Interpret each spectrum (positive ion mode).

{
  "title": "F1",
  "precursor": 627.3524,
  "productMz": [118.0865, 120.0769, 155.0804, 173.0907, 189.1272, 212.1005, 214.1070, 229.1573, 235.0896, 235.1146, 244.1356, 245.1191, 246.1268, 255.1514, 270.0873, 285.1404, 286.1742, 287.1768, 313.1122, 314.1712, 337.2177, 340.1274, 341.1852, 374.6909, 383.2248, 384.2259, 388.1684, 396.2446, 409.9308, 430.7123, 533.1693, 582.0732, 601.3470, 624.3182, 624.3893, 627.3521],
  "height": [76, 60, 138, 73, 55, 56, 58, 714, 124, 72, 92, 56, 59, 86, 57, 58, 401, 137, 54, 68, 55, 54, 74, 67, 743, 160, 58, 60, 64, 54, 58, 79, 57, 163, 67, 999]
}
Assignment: Tentative composition C32H47N6O7+. This scan alone may not settle the call. Observed at 3.1 min.
Chance of each structure for C32H46N6O7 [M+H]+: Isoleucine, L-prolyl-phenylalanyl-prolylglycyl-prolyl-, CCC(C)C(NC(=O)C1CCCN1C(=O)CNC(=O)C1CCCN1C(=O)C(Cc1ccccc1)NC(=O)C1CCCN1)C(=O)O, p=27%; not listed, p=73%
Fragment ions: 118.0865 C5H12NO2+; 120.0769 C3H10N3O2+; 155.0804 C7H11N2O2+; 173.0907 C7H13N2O3+; 189.1272 C13H17O+; 229.1573 C16H21O+; 235.0896 C8H15N2O6+; 246.1268 C18H16N+; 255.1514 C9H23N2O6+; 313.1122 C12H17N4O6+; 627.3521 precursor

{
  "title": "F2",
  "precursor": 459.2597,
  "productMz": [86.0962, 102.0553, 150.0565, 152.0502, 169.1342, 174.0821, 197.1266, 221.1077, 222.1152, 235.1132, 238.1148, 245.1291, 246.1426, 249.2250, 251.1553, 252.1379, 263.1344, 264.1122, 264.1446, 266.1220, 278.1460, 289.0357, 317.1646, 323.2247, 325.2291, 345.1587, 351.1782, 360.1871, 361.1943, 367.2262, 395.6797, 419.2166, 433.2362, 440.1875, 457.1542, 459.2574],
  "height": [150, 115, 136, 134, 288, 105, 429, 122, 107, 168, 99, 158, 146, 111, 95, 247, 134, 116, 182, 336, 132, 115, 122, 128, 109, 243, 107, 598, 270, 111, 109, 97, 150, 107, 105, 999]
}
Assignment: Likely formula C24H34N4O5 ([M+H]+, ion C24H35N4O5+). Likely class: Polypeptides. This scan alone may not settle the call. Observed at 2.8 min.
Chance of each structure for C24H34N4O5 [M+H]+: CC(C)C(N)C(=O)N1CCCC1C(=O)N1CCCC1C(=O)NC(Cc1ccccc1)C(=O)O (in silico), p=19%; not listed, p=81%
Fragment ions: 86.0962 C5H12N+; 102.0553 C4H8NO2+; 152.0502 C11H6N+; 169.1342 C9H17N2O+; 197.1266 C10H17N2O2+; 221.1077 C15H13N2+; 235.1132 C17H15O+; 246.1426 C10H20N3O4+; 251.1553 C17H19N2+; 252.1379 C17H18NO+; 263.1344 C9H19N4O5+ (loss of C15H16); 278.1460 C14H20N3O3+ (loss of C10H15NO2); 317.1646 C21H21N2O+ (loss of C3H14N2O4); 325.2291 C21H29N2O+ (loss of C3H6N2O4); 345.1587 C22H21N2O2+ (loss of C2H14N2O3); 360.1871 C19H26N3O4+ (loss of C5H9NO); 459.2574 precursor

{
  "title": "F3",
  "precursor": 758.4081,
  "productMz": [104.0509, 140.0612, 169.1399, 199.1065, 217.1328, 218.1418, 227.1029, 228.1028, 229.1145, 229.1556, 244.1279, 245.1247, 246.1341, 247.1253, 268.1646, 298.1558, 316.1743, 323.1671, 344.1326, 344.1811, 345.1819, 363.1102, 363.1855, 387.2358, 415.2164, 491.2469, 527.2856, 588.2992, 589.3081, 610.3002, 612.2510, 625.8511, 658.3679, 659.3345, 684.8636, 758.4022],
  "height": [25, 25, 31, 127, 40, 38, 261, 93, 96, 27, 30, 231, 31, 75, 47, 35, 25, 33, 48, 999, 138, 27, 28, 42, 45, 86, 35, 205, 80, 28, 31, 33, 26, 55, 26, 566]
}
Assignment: Likely formula C37H55N7O10 ([M+H]+, ion C37H56N7O10+). Observed at 3.2 min.
Chance of each structure for C37H55N7O10 [M+H]+: CC(NC(=O)C(N)C(C)C)C(=O)N1CCCC1C(=O)NC(Cc1ccccc1)C(=O)N1CCCC1C(=O)NC(CCC(=O)O)C(=O)NC(C(=O)O)C(C)C (in silico), p=22%; not listed, p=78%
Fragment ions: 199.1065 C9H15N2O3+; 217.1328 C13H17N2O+; 229.1145 C5H17N4O6+; 247.1253 C10H19N2O5+; 268.1646 C13H22N3O3+; 659.3345 C32H47N6O9+ (loss of C5H9NO); 758.4022 precursor

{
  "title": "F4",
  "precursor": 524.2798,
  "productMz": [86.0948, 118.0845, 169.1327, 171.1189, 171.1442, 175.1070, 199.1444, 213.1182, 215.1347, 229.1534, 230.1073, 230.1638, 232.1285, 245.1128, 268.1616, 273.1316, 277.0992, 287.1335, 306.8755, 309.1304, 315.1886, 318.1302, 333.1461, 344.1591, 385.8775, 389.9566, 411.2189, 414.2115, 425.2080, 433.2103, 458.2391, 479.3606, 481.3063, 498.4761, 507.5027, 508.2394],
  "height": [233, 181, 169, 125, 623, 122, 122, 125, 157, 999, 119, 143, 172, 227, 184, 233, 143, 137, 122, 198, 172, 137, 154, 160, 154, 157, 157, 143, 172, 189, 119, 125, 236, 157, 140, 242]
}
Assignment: By mass alone: 118.0845 C5H12NO2+, 86.0948 C5H12N+. No confident formula. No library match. Observed at 3.4 min.

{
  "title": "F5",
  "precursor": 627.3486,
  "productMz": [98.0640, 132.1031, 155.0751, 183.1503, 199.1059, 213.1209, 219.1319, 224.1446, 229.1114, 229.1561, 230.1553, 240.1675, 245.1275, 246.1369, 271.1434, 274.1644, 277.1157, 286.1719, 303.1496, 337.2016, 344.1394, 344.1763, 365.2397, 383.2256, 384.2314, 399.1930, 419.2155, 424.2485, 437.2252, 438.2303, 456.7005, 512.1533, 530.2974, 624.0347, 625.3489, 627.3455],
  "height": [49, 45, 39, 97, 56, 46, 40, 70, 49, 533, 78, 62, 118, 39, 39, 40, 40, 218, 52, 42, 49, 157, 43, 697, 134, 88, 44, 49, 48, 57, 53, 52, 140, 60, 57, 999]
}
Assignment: Tentative composition C32H47N6O7+. Observed at 3.1 min.
Chance of each structure for C32H46N6O7 [M+H]+: Isoleucine, L-prolyl-phenylalanyl-prolylglycyl-prolyl-, CCC(C)C(NC(=O)C1CCCN1C(=O)CNC(=O)C1CCCN1C(=O)C(Cc1ccccc1)NC(=O)C1CCCN1)C(=O)O, p=38%; not listed, p=62%
Fragment ions: 132.1031 C6H14NO2+; 183.1503 C10H19N2O+; 199.1059 C9H15N2O3+; 219.1319 C9H19N2O4+; 224.1446 C16H18N+; 229.1114 C5H17N4O6+; 230.1553 C15H20NO+; 245.1275 C14H17N2O2+; 271.1434 C16H19N2O2+; 303.1496 C20H19N2O+; 424.2485 C26H34NO4+; 530.2974 C27H40N5O6+ (loss of C5H7NO); 627.3455 precursor

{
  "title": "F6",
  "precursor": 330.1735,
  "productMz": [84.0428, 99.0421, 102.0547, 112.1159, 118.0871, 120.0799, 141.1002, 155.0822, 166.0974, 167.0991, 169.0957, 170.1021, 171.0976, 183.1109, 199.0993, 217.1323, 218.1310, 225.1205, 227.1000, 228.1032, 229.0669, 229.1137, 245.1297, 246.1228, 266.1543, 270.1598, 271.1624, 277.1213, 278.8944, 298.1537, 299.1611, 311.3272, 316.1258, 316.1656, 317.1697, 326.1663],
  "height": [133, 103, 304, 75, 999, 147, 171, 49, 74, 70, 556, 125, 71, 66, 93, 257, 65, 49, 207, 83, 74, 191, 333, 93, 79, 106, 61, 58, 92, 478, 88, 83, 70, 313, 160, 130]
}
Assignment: By mass alone: 118.0871 C5H12NO2+, 102.0547 C4H8NO2+. No confident formula. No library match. Observed at 3.0 min.

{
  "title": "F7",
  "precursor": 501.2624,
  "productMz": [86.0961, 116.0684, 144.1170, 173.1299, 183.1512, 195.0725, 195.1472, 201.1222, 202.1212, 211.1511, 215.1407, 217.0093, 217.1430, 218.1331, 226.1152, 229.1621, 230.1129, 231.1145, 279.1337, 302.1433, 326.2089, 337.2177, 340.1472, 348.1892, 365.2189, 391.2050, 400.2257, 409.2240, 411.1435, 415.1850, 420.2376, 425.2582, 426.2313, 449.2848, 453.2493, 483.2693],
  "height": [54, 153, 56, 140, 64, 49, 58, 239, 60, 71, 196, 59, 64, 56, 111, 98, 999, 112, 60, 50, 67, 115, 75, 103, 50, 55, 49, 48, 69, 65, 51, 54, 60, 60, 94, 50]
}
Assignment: By mass alone: 116.0684 C5H10NO2+, 86.0961 C5H12N+. No confident formula. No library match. Observed at 3.3 min.

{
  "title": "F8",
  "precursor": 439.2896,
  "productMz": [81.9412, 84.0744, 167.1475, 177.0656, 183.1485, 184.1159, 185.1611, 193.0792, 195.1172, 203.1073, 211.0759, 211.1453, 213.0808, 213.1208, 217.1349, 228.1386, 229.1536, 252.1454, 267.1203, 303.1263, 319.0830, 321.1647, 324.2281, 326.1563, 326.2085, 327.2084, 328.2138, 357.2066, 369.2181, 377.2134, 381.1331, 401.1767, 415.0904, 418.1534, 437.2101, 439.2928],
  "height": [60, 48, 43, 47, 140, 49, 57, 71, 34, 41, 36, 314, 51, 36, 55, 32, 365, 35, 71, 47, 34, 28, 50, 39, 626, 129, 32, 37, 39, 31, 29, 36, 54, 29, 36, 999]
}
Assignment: Likely formula C22H38N4O5 ([M+H]+, ion C22H39N4O5+). Likely class: Polypeptides. This scan alone may not settle the call. Observed at 2.8 min.
Fragment ions: 177.0656 C9H9N2O2+; 183.1485 C10H19N2O+; 193.0792 C6H13N2O5+; 195.1172 C15H15+; 203.1073 C13H15O2+; 211.0759 C14H11O2+; 217.1349 C13H17N2O+; 228.1386 C15H18NO+; 229.1536 C11H21N2O3+; 267.1203 C14H19O5+ (loss of C8H20N4); 321.1647 C18H25O5+ (loss of C4H14N4); 324.2281 C17H30N3O3+ (loss of C5H9NO2); 327.2084 C20H27N2O2+ (loss of C2H12N2O3); 377.2134 C19H29N4O4+ (loss of C3H10O); 439.2928 precursor

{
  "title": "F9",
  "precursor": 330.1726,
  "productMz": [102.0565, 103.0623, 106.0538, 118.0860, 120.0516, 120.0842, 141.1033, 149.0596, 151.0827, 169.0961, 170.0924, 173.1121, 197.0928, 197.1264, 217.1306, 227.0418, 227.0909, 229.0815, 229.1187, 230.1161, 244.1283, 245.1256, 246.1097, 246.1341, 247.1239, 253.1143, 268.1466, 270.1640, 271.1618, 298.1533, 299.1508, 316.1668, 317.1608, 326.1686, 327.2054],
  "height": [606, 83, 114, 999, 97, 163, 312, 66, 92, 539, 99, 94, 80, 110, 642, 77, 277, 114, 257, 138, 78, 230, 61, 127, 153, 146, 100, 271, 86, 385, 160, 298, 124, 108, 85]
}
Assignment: By mass alone: 141.1033 C7H13N2O+, 118.0860 C5H12NO2+. No confident formula. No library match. Observed at 3.0 min.

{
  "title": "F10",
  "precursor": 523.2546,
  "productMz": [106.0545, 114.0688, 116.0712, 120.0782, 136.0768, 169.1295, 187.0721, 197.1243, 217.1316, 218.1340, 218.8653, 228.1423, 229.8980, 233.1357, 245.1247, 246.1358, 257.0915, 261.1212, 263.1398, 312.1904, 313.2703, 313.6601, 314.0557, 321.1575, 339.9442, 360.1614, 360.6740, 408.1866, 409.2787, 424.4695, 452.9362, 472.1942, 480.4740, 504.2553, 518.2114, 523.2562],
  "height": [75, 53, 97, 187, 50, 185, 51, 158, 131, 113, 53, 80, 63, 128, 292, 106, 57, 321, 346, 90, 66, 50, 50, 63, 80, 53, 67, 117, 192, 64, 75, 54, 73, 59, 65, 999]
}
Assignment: Tentative composition C28H35N4O6+. Observed at 2.9 min.
Chance of each structure for C28H34N4O6 [M+H]+: NC(Cc1ccccc1)C(=O)N1CCCC1C(=O)NC(Cc1ccc(O)cc1)C(=O)N1CCC(O)C1C=O, p=20%; not listed, p=80%
Fragment ions: 116.0712 C5H10NO2+; 136.0768 C8H10NO+; 187.0721 C7H11N2O4+; 197.1243 C5H17N4O4+; 217.1316 C13H17N2O+; 233.1357 C11H21O5+; 257.0915 C14H13N2O3+; 312.1904 C15H26N3O4+; 408.1866 C23H26N3O4+ (loss of C5H9NO2); 523.2562 precursor

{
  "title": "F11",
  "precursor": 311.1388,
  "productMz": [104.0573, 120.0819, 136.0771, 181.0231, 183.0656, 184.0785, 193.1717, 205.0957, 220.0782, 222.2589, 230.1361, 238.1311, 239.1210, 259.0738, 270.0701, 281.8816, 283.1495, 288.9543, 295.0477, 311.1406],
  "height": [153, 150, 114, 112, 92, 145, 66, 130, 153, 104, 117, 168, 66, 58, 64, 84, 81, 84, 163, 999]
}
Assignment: Tentative composition C18H19N2O3+. This scan alone may not settle the call. Observed at 2.9 min.

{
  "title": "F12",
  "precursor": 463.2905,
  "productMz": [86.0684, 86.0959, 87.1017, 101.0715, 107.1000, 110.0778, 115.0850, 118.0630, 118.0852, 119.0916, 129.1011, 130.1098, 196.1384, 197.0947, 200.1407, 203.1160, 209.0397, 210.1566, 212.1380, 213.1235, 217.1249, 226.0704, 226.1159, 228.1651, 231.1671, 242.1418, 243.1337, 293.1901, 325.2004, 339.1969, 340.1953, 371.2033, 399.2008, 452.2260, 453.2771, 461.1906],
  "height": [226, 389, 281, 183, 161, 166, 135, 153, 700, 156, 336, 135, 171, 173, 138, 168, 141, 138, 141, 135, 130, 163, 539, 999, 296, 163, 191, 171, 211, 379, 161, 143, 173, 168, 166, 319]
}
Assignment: By mass alone: 118.0852 C5H12NO2+, 115.0850 C5H11N2O+, 101.0715 C4H9N2O+, 86.0959 C5H12N+. No confident formula. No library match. Observed at 3.1 min.

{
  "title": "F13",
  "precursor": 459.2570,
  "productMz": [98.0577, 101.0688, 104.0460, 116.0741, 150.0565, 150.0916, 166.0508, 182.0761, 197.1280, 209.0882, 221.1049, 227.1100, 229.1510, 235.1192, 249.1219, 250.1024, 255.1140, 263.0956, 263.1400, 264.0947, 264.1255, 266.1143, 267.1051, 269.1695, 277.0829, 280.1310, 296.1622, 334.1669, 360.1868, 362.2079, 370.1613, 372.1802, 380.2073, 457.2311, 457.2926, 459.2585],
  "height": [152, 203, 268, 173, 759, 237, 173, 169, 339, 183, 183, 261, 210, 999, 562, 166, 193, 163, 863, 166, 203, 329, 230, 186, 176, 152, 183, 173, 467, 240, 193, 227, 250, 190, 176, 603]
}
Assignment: Tentative composition C24H35N4O5+. This scan alone may not settle the call. Observed at 2.9 min.
Fragment ions: 101.0688 C4H9N2O+; 150.0916 C9H12NO+; 166.0508 C8H8NO3+; 182.0761 C4H12N3O5+; 197.1280 C10H17N2O2+; 209.0882 C5H13N4O5+; 235.1192 C11H15N4O2+; 249.1219 C13H17N2O3+; 255.1140 C15H15N2O2+; 264.0947 C12H14N3O4+ (loss of C12H21NO); 267.1051 C11H15N4O4+ (loss of C13H20O); 277.0829 C13H13N2O5+ (loss of C11H22N2); 360.1868 C19H26N3O4+ (loss of C5H9NO); 362.2079 C19H28N3O4+ (loss of C5H7NO); 370.1613 C21H24NO5+ (loss of C3H11N3); 372.1802 C21H26NO5+ (loss of C3H9N3); 459.2585 precursor

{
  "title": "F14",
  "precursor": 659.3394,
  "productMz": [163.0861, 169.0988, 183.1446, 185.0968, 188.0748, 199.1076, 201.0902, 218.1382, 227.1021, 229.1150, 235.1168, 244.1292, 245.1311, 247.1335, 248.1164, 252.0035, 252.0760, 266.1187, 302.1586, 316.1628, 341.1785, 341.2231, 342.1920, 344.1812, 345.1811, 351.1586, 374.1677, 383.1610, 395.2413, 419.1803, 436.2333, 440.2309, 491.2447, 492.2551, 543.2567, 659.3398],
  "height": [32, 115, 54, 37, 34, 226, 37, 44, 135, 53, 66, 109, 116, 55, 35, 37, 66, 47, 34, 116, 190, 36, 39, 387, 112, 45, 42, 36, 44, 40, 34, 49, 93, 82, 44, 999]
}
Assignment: Likely formula C32H46N6O9 ([M+H]+, ion C32H47N6O9+). Likely class: Carboxylic acids and derivatives. This scan alone may not settle the call. Observed at 3.1 min.
Chance of each structure for C32H46N6O9 [M+H]+: CC(N)C(=O)N1CCCC1C(=O)NC(Cc1ccccc1)C(=O)N1CCCC1C(=O)NC(CCC(=O)O)C(=O)NC(C(=O)O)C(C)C (in silico), p=21%; not listed, p=79%
Fragment ions: 163.0861 C9H11N2O+; 169.0988 C13H13+; 199.1076 C9H15N2O3+; 201.0902 C13H13O2+; 244.1292 C10H18N3O4+; 245.1311 C19H17+; 247.1335 C15H19O3+; 248.1164 C16H14N3+; 252.0760 C14H10N3O2+; 266.1187 C17H16NO2+; 383.1610 C21H23N2O5+; 659.3398 precursor

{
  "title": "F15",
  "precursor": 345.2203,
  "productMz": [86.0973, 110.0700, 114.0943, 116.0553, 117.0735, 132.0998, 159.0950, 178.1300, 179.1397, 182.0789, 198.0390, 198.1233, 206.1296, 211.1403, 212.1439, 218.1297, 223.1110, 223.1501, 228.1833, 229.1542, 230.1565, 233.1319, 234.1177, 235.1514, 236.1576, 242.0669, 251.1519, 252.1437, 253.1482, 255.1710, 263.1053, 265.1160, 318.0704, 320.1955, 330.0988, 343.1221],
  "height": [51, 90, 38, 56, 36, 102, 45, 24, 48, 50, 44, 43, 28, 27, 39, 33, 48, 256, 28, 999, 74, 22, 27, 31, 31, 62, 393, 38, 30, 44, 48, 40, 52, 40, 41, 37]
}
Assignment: By mass alone: 86.0973 C5H12N+. Tentative formulas, best first: C17H33N2O3S+ (70% of fragment height). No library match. Observed at 3.3 min.

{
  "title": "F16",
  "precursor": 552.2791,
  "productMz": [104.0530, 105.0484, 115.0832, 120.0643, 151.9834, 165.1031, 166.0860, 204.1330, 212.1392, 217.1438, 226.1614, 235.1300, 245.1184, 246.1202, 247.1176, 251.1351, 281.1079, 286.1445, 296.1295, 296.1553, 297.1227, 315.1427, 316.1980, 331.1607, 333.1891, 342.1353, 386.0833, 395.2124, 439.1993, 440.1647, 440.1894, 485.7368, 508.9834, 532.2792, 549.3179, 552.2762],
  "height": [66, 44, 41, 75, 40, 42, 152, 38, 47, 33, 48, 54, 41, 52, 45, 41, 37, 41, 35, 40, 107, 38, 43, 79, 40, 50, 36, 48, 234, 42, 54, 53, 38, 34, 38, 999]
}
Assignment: Likely formula C27H39N5O6 ([M+Na]+, ion C27H39N5NaO6+). This scan alone may not settle the call. Observed at 3.2 min.
Chance of each structure for C27H39N5O6 [M+Na]+: CCC(C)C(NC(=O)C1CCCN1C(=O)C(Cc1ccccc1)NC(=O)C1CCCN1C(=O)CN)C(=O)O, p=39%; CC(C)CC(NC(=O)C1CCCN1C(=O)C(Cc1ccccc1)NC(=O)C1CCCN1C(=O)CN)C(=O)O, p=9%; not listed, p=52%
Fragment ions: 120.0643 C4H10NO3+; 165.1031 C9H13N2O+; 166.0860 C9H12NO2+; 226.1614 C8H21N5NaO+; 552.2762 precursor

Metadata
Organism: Staphylococcus aureus
MS platform: maXis
Sample: clinical group: atopic dermatitis; extract: ethyl acetate/methanol 50/50, SPE Oasis HLB; material: bacterial isolate extract
Title: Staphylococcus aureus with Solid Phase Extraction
